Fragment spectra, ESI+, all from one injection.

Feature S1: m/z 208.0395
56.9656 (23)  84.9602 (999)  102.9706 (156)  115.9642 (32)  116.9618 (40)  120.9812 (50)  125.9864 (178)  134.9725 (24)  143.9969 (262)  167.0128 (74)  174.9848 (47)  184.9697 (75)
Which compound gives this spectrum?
Probably not a sample metabolite as such: calcium adduct ion, CaC7H10N3O2+. Retention time: 5.8 min.

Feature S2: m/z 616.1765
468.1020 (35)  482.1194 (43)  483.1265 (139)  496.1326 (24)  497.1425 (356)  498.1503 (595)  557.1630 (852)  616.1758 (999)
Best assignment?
Candidate ion formulas, none certain: C40H26NO6+ (92% of fragment height). Retention time: 5.8 min.

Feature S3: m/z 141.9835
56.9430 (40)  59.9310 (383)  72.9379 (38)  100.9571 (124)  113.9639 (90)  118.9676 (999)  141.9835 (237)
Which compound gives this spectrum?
Reads as inorganic or metal-containing ion. Retention time: 5.7 min.

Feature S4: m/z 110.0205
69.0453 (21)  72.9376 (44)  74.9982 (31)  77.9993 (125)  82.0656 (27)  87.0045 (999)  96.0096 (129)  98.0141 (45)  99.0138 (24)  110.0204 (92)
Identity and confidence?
Probably not a sample metabolite as such: magnesium adduct ion, MgC2H4N3O+. A better scan would help confirm this. Retention time: 5.7 min.

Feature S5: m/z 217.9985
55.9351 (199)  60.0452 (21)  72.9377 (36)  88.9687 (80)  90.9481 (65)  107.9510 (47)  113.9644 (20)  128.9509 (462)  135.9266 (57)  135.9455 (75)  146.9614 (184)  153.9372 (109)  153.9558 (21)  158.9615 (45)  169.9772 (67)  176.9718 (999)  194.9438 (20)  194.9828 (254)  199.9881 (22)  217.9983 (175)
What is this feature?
Reads as inorganic or metal-containing ion. Retention time: 5.7 min.

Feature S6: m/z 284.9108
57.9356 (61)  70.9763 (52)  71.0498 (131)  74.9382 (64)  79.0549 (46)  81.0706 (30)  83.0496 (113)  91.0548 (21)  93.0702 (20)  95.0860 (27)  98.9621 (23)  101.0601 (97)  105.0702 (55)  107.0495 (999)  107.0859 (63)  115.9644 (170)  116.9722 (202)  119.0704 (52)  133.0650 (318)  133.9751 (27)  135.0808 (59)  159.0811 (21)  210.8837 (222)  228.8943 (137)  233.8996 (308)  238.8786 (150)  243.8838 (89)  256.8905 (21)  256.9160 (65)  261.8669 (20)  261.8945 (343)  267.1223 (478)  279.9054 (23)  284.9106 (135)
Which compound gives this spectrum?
Reads as inorganic or metal-containing ion. A better scan would help confirm this. Retention time: 5.8 min.

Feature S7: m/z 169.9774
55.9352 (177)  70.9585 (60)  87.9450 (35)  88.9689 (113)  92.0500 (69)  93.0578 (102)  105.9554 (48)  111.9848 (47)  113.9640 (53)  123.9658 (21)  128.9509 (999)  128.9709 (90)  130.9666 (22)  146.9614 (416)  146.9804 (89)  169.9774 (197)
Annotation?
Reads as inorganic or metal-containing ion. Retention time: 5.8 min.

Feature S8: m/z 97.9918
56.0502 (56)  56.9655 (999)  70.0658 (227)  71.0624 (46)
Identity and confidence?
Reads as inorganic or metal-containing ion. A better scan would help confirm this. Retention time: 5.8 min.

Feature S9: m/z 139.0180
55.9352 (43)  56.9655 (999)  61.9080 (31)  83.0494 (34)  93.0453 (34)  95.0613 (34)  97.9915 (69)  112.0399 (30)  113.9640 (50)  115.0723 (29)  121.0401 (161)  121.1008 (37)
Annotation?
Probably not a sample metabolite as such: calcium adduct ion, CaC4H7N2O+. Retention time: 5.9 min.

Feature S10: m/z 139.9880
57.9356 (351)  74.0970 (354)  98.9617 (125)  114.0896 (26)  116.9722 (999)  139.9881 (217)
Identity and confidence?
Reads as inorganic or metal-containing ion. A better scan would help confirm this. Retention time: 5.8 min.

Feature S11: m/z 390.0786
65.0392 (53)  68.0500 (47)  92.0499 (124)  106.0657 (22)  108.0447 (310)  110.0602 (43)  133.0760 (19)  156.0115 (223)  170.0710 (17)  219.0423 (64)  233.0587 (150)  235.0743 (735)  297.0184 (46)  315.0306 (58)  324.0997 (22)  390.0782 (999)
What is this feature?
Ion formula probably C17H17ClN5O2S+. Retention time: 5.9 min.
Peaks: 390.0782 C17H17ClN5O2S+ precursor | 235.0743 C11H12ClN4+ loss of C6H5NO2S | 233.0587 C11H10ClN4+ loss of C6H7NO2S | 110.0602 C6H8NO+ | 108.0447 C6H6NO+ | 92.0499 C6H6N+ | 68.0500 C4H6N+ | 65.0392 C5H5+

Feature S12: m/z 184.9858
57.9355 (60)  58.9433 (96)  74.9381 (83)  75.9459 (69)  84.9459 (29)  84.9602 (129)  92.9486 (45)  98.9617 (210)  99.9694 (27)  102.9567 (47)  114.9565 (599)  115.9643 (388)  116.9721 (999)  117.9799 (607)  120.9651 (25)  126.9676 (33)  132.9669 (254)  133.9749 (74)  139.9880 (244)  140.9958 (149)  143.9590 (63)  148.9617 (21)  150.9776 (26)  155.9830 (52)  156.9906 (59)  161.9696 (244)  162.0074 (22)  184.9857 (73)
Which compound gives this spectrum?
Reads as inorganic or metal-containing ion. Retention time: 5.9 min.

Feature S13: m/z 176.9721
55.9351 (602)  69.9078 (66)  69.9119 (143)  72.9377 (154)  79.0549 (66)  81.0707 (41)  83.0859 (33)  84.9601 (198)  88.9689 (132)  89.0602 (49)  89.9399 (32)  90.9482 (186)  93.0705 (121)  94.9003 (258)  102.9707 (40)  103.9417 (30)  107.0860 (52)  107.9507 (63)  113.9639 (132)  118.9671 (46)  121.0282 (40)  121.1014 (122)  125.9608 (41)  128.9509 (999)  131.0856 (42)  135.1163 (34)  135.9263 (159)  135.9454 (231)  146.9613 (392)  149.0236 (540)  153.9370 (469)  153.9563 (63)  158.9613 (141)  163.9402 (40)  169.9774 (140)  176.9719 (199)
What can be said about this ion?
Reads as inorganic or metal-containing ion. Retention time: 5.9 min.

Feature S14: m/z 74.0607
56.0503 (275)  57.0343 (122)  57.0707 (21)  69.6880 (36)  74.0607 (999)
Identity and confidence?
Ion formula probably C3H8NO+. Retention time: 5.9 min.
Possible structures for C3H7NO [M+H]+ (probability): 2-aminoprop-2-en-1-ol, C=C(N)CO, p=0.15 | N-Methylacetamide, CNC(C)=O, p=0.11 | Propanamide, CCC(N)=O, p=0.09 | 3-aminoprop-2-en-1-ol, NC=CCO, p=0.08 | Aminoacetone, CC(=O)CN, p=0.07 | other, p=0.50
Peaks: 74.0607 C3H8NO+ precursor | 57.0343 C3H5O+ loss of NH3 | 56.0503 C3H6N+ loss of H2O

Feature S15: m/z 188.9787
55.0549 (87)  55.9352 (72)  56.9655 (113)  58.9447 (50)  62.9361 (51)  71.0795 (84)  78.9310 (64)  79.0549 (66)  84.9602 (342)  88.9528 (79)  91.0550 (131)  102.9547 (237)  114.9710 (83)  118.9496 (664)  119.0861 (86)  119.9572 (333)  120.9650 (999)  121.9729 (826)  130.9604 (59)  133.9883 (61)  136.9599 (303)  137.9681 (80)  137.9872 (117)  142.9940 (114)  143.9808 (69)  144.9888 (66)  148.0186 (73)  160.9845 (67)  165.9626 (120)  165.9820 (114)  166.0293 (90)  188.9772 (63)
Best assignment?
Reads as inorganic or metal-containing ion. Retention time: 5.7 min.

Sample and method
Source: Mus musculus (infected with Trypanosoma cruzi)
Mass spectrometer: Q Exactive
Study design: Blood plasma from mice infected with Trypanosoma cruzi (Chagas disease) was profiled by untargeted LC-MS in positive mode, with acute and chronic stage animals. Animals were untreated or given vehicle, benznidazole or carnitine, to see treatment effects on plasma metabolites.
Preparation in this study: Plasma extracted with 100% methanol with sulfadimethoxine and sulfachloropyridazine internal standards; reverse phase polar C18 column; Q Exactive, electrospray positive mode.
Run details: treatment: carnitine; latitude and longitude as deposited: 35.19 N, 97.44 W; extract: methanol (100%); method: polar C18, positive mode, Q Exactive; health: acute Chagas disease; material: blood plasma
Data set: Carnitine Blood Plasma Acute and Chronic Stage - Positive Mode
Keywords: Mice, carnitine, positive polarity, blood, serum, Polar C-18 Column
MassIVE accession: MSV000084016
